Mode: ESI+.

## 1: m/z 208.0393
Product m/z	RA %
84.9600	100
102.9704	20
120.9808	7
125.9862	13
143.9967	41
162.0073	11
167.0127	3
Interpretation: Probably not a sample metabolite as such: calcium adduct ion, CaC7H10N3O2+. tR 1845 s.

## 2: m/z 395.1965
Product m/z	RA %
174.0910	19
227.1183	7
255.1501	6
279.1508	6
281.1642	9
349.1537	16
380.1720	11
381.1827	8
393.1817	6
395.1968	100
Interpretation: Losses from the precursor: C2H6O to 349.1537. Likely formula C23H26N2O4 ([M+H]+, ion C23H27N2O4+). tR 1845 s.

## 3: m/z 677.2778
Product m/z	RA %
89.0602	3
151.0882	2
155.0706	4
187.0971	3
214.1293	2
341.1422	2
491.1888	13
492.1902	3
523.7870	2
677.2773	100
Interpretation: Likely formula C32H46O14 ([M+Na]+, ion C32H46NaO14+). Another ion of the same compound would help confirm this. tR 1846 s.

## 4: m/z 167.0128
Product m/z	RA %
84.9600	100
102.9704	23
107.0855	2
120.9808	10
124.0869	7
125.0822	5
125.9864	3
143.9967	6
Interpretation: Likely inorganic or metal-containing ion. tR 1847 s.

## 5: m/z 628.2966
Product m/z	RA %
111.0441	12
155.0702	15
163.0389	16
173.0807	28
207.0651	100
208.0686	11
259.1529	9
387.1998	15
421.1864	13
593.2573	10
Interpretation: Likely formula C30H42O13 ([M+NH4]+, ion C30H46NO13+). This scan alone may not settle the call. tR 1847 s.

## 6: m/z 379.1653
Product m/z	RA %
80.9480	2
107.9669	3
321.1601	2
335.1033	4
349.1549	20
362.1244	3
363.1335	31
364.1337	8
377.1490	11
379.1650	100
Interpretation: Losses from the precursor: CH2O to 349.1549. Tentative formulas, best first: C22H23N2O4+ 0.65. Top candidate: [M+H]+ of C22H22N2O4. tR 1848 s.

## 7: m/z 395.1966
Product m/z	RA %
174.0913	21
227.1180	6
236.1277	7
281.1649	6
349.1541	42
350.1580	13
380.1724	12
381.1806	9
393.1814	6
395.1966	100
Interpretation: Losses from the precursor: C2H6O to 349.1541. Likely formula C23H26N2O4 ([M+H]+, ion C23H27N2O4+). tR 1849 s.

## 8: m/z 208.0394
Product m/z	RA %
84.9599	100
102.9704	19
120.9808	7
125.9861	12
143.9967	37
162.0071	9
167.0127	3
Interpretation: Probably not a sample metabolite as such: calcium adduct ion, CaC7H10N3O2+. tR 1849 s.

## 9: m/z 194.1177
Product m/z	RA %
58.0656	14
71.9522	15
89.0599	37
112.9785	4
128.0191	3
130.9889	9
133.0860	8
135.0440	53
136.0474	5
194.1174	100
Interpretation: Losses from the precursor: C3H9N to 135.0440. The ion is C11H16NO2+. This scan alone may not settle the call. tR 1849 s.
Possible structures for C11H16NO2 [M]+ (probability): (4-carboxyphenyl)methyl-trimethylazanium, C[N+](C)(C)Cc1ccc(C(=O)O)cc1 0.37; not listed 0.63

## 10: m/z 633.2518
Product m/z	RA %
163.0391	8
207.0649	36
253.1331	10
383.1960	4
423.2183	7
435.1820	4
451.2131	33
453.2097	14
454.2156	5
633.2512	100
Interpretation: Unassigned. tR 1850 s.

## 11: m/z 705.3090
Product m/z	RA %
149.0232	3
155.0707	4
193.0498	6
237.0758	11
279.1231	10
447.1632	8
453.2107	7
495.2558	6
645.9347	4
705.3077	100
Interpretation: By mass alone: 155.0707 C8H11O3+. Tentative formulas, best first: C36H49O14+ 0.15. tR 1850 s.

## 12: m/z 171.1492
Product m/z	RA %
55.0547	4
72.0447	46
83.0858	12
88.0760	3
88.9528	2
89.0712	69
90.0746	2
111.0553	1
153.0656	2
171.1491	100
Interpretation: Likely formula C9H18N2O ([M+H]+, ion C9H19N2O+). tR 1851 s.
Possible structures for C9H18N2O [M+H]+ (probability): 3-Cyclohexyl-1,1-dimethylurea, CN(C)C(=O)NC1CCCCC1 0.14; not listed 0.86

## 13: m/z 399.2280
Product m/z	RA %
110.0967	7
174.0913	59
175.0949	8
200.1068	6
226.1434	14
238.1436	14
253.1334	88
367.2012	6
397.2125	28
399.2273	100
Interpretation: Likely Mitragynine, CCC1CN2CCc3c([nH]c4cccc(OC)c34)C2CC1C(=COC)C(=O)OC or a close isomer (C23H30N2O4, [M+H]+). tR 1851 s.

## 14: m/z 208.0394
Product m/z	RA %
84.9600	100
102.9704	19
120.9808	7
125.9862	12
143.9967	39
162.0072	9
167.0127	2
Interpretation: Probably not a sample metabolite as such: calcium adduct ion, CaC7H10N3O2+. tR 1853 s.

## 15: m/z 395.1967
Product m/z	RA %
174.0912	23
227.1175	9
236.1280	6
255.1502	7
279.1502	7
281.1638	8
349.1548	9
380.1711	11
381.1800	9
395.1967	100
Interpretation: Losses from the precursor: C2H6O to 349.1548. Likely formula C23H26N2O4 ([M+H]+, ion C23H27N2O4+). tR 1853 s.

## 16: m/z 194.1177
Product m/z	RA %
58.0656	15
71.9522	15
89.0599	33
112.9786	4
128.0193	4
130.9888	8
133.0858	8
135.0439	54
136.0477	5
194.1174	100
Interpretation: Losses from the precursor: C3H9N to 135.0439. The ion is C11H16NO2+. This scan alone may not settle the call. tR 1853 s.
Possible structures for C11H16NO2 [M]+ (probability): (4-carboxyphenyl)methyl-trimethylazanium, C[N+](C)(C)Cc1ccc(C(=O)O)cc1 0.37; not listed 0.63

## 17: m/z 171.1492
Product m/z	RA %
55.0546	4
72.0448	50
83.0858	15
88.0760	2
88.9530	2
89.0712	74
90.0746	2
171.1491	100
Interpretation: Likely formula C9H18N2O ([M+H]+, ion C9H19N2O+). tR 1854 s.
Possible structures for C9H18N2O [M+H]+ (probability): 3-Cyclohexyl-1,1-dimethylurea, CN(C)C(=O)NC1CCCCC1 0.14; not listed 0.86

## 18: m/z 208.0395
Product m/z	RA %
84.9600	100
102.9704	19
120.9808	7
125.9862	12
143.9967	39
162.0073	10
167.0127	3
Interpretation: Probably not a sample metabolite as such: calcium adduct ion, CaC7H10N3O2+. tR 1856 s.

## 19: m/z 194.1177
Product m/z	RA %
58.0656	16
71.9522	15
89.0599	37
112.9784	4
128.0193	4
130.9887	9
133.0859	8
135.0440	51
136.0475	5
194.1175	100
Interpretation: Losses from the precursor: C3H9N to 135.0440. The ion is C11H16NO2+. This scan alone may not settle the call. tR 1857 s.
Possible structures for C11H16NO2 [M]+ (probability): (4-carboxyphenyl)methyl-trimethylazanium, C[N+](C)(C)Cc1ccc(C(=O)O)cc1 0.37; not listed 0.63

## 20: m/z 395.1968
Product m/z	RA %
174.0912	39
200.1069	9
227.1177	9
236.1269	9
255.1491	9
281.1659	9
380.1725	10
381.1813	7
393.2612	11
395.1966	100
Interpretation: Likely formula C23H26N2O4 ([M+H]+, ion C23H27N2O4+). tR 1857 s.

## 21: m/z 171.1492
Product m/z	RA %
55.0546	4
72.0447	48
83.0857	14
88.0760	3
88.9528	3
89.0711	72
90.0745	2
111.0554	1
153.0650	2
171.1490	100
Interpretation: Likely formula C9H18N2O ([M+H]+, ion C9H19N2O+). tR 1858 s.
Possible structures for C9H18N2O [M+H]+ (probability): 3-Cyclohexyl-1,1-dimethylurea, CN(C)C(=O)NC1CCCCC1 0.14; not listed 0.86

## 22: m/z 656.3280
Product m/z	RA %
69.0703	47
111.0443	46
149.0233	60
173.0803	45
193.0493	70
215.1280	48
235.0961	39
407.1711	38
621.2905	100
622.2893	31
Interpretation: Losses from the precursor: H2O + NH3 to 621.2905. By mass alone: 111.0443 C6H7O2+, 69.0703 C5H9+. Tentative formulas, best first: C32H50NO13+ 0.49. tR 1859 s.

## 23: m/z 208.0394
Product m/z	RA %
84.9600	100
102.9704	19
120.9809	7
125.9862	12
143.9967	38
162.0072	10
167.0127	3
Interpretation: Probably not a sample metabolite as such: calcium adduct ion, CaC7H10N3O2+. tR 1860 s.

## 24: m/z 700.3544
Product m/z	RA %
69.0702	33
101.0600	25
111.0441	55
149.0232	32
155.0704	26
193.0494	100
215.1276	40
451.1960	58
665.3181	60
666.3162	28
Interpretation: Losses from the precursor: H2O + NH3 to 665.3181. By mass alone: 101.0600 C5H9O2+, 69.0702 C5H9+. Tentative formulas, best first: C34H54NO14+ 0.40. tR 1860 s.

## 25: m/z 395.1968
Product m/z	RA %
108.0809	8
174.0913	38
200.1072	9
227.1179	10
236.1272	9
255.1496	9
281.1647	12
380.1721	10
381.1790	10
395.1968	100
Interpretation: Likely formula C23H26N2O4 ([M+H]+, ion C23H27N2O4+). tR 1861 s.

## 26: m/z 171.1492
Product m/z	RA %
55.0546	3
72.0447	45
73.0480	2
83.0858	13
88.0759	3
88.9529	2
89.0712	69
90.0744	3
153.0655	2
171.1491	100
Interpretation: Likely formula C9H18N2O ([M+H]+, ion C9H19N2O+). tR 1862 s.
Possible structures for C9H18N2O [M+H]+ (probability): 3-Cyclohexyl-1,1-dimethylurea, CN(C)C(=O)NC1CCCCC1 0.14; not listed 0.86

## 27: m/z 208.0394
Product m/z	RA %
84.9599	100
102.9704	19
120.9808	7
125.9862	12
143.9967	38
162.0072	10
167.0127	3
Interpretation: Probably not a sample metabolite as such: calcium adduct ion, CaC7H10N3O2+. tR 1864 s.

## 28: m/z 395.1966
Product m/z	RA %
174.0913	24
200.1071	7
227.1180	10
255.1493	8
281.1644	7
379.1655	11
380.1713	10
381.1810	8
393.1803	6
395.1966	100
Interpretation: Likely formula C23H26N2O4 ([M+H]+, ion C23H27N2O4+). tR 1865 s.

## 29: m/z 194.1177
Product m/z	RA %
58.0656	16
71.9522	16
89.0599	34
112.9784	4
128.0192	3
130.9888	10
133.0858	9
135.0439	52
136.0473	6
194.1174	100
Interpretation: Losses from the precursor: C3H9N to 135.0439. The ion is C11H16NO2+. This scan alone may not settle the call. tR 1865 s.
Possible structures for C11H16NO2 [M]+ (probability): (4-carboxyphenyl)methyl-trimethylazanium, C[N+](C)(C)Cc1ccc(C(=O)O)cc1 0.37; not listed 0.63

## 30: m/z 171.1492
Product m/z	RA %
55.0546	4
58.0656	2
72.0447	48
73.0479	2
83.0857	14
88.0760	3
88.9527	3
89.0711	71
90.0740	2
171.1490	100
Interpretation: Likely formula C9H18N2O ([M+H]+, ion C9H19N2O+). tR 1866 s.
Possible structures for C9H18N2O [M+H]+ (probability): 3-Cyclohexyl-1,1-dimethylurea, CN(C)C(=O)NC1CCCCC1 0.14; not listed 0.86

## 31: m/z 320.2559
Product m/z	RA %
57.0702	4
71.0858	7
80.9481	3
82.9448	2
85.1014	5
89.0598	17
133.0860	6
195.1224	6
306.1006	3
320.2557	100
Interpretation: By mass alone: 89.0598 C4H9O2+, 85.1014 C6H13+, 71.0858 C5H11+, 57.0702 C4H9+. Commonly read as 89.0598 (polyethylene glycol unit), though other structures fit. tR 1867 s.

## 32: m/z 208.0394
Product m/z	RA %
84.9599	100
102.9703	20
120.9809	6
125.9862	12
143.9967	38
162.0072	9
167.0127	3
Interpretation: Probably not a sample metabolite as such: calcium adduct ion, CaC7H10N3O2+. tR 1868 s.

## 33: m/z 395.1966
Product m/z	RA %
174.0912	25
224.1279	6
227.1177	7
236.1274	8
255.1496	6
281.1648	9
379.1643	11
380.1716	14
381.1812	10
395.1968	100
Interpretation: Likely formula C23H26N2O4 ([M+H]+, ion C23H27N2O4+). tR 1869 s.

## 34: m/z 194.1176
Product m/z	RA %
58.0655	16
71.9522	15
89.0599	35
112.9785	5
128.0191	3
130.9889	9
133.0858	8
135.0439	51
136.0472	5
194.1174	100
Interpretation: Losses from the precursor: C3H9N to 135.0439. The ion is C11H16NO2+. This scan alone may not settle the call. tR 1869 s.
Possible structures for C11H16NO2 [M]+ (probability): (4-carboxyphenyl)methyl-trimethylazanium, C[N+](C)(C)Cc1ccc(C(=O)O)cc1 0.37; not listed 0.63

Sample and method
Organism: Mitragyna speciosa
Mass spectrometer: Q Exactive Plus
This injection: material: leaf; method: positive mode, Q Exactive Plus; strain: red vein
Dataset: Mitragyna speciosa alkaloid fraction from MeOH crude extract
